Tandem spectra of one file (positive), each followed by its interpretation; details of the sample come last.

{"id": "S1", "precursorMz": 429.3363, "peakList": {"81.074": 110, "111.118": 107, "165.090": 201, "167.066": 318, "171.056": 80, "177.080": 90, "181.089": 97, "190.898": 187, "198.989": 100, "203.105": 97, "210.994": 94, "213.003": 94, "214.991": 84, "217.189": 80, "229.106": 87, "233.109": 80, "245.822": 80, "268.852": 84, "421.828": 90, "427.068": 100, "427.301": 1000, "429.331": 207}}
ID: Best ion formula, uncertain: C28H45O3+. Much of the strong signal is not assigned to this ion. tR 8.8 min.

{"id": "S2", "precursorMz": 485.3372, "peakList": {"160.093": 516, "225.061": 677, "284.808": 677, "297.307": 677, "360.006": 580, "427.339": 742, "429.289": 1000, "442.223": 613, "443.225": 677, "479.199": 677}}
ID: Best ion formula, uncertain: C29H45N2O4+. tR 7.6 min.

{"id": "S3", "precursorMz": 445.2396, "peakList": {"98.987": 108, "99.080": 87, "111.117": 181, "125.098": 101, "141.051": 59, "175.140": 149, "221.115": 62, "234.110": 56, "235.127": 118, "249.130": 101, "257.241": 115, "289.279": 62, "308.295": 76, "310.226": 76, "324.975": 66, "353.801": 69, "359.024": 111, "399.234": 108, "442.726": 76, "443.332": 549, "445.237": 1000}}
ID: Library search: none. No formula scored well. Neutral losses: CH2O2 to 399.234. Low-mass fragments fit 111.117 C8H15+. tR 8.9 min.

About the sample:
Source: Homo sapiens
MS platform: maXis
Study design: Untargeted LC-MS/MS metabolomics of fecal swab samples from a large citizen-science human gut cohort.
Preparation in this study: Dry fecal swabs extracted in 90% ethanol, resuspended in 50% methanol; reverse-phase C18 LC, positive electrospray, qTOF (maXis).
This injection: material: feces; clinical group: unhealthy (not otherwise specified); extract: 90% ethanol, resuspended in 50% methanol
Dataset: AmericanGut3K dataset
Keywords: Fecal
